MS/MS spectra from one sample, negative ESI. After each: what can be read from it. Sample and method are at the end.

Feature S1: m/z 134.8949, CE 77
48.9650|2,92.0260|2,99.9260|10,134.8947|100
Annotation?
Likely inorganic or metal-containing ion. A better scan would help confirm this. The spectrum may be mixed. It comes off at 19.1 min.

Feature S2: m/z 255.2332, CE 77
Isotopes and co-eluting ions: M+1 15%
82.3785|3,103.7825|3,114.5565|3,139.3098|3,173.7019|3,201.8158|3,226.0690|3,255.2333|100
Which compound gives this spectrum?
Ion formula C16H31O2-; adduct and structure open. A better scan would help confirm this. It comes off at 19.1 min.

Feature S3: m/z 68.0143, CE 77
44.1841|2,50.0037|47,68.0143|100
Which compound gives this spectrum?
Ion C3H2NO-, likely [M-H]- of C3H3NO; structure open. A better scan would help confirm this. It comes off at 19.1 min.
Peaks:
  m/z 50.0037 C3N- (H2O lost)
  m/z 68.0143 C3H2NO- (precursor)

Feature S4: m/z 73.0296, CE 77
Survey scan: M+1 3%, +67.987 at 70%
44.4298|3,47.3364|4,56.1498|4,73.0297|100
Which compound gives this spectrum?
Ion formula probably C3H5O2-. A better scan would help confirm this. It comes off at 19.1 min.

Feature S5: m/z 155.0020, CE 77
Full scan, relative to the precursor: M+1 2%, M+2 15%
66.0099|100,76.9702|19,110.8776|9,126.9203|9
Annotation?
Ion formula probably C3H7O5S-. A better scan would help confirm this. It comes off at 19.1 min.

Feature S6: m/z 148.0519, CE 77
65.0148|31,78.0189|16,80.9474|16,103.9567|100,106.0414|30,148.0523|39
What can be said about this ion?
Ion C7H6N3O-, likely [M-H]- of C7H7N3O; structure open. Some main peaks are unassigned, so the spectrum may be mixed. The spectrum may be mixed. It comes off at 19.1 min.

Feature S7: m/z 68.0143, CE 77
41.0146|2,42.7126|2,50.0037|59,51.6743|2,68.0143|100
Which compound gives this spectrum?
Ion C3H2NO-, likely [M-H]- of C3H3NO; structure open. It comes off at 19.2 min.
Peaks:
  m/z 50.0037 C3N- (H2O lost)
  m/z 68.0143 C3H2NO- (precursor)

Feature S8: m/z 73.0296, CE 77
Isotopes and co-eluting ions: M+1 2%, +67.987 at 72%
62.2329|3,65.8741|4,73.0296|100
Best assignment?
Ion formula probably C3H5O2-. A better scan would help confirm this. It comes off at 19.2 min.

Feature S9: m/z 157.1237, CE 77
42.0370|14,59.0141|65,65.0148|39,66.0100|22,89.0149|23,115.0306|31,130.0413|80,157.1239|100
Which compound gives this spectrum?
Ion C9H17O2-, likely [M-H]- of C9H18O2; structure open. The spectrum may be mixed. It comes off at 19.2 min.

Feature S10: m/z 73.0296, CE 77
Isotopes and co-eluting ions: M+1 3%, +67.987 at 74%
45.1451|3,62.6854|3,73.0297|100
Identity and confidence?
Ion formula C3H5O2-; adduct and structure open. A better scan would help confirm this. It comes off at 19.2 min.

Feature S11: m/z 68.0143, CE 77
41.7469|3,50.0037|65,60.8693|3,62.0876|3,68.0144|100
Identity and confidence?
Ion C3H2NO-, likely [M-H]- of C3H3NO; structure open. A better scan would help confirm this. It comes off at 19.2 min.
Chance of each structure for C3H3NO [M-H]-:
  2-aminocycloprop-2-en-1-one, Nc1cc1=O, p=18%
  Propiolamide, C#CC(N)=O, p=6%
  2-hydroxyprop-2-enenitrile, C=C(O)C#N, p=3%
  other, p=73%
Peaks:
  m/z 50.0037 C3N- (H2O lost)
  m/z 68.0144 C3H2NO- (precursor)

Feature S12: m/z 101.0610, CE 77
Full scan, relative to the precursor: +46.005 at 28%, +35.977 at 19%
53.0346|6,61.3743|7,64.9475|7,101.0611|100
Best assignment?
Ion formula C5H9O2-; adduct and structure open. A better scan would help confirm this. It comes off at 19.2 min.

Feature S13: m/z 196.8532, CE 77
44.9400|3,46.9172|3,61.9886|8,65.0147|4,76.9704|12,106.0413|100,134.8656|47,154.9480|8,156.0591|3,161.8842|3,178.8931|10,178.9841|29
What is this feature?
Likely inorganic or metal-containing ion. The spectrum may be mixed. It comes off at 19.3 min.

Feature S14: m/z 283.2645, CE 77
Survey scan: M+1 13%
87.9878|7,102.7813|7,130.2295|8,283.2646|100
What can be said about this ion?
Ion formula C18H35O2-; adduct and structure open. A better scan would help confirm this. It comes off at 19.3 min.

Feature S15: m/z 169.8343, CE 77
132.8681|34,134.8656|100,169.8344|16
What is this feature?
Likely inorganic or metal-containing ion. A better scan would help confirm this. It comes off at 19.3 min.

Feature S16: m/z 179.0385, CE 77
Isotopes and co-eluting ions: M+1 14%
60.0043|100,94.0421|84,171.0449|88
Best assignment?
Ion formula probably C6H11O4S-. A better scan would help confirm this. It comes off at 19.3 min.
Peaks:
  m/z 94.0421 C6H6O-•

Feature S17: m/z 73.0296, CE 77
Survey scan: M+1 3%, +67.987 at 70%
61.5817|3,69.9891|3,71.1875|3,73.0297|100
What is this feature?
Ion formula probably C3H5O2-. A better scan would help confirm this. It comes off at 19.3 min.

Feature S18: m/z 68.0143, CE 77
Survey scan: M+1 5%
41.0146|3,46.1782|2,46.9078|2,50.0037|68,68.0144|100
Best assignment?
Ion C3H2NO-, likely [M-H]- of C3H3NO; structure open. It comes off at 19.3 min.
Chance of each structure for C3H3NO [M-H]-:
  2-aminocycloprop-2-en-1-one, Nc1cc1=O, p=7%
  Propiolamide, C#CC(N)=O, p=7%
  2-hydroxyprop-2-enenitrile, C=C(O)C#N, p=4%
  other, p=82%
Peaks:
  m/z 50.0037 C3N- (H2O lost)
  m/z 68.0144 C3H2NO- (precursor)

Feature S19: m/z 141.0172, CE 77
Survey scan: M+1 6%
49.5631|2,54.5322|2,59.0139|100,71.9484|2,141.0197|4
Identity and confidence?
Ion formula probably C4H6NaO4-. This ion alone may not settle the call. It comes off at 19.3 min.
Peaks:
  m/z 59.0139 C2H3O2- (C2H3NaO2 lost)

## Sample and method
Mass spectrometer: Thermo Orbitrap Exploris 240
Preparation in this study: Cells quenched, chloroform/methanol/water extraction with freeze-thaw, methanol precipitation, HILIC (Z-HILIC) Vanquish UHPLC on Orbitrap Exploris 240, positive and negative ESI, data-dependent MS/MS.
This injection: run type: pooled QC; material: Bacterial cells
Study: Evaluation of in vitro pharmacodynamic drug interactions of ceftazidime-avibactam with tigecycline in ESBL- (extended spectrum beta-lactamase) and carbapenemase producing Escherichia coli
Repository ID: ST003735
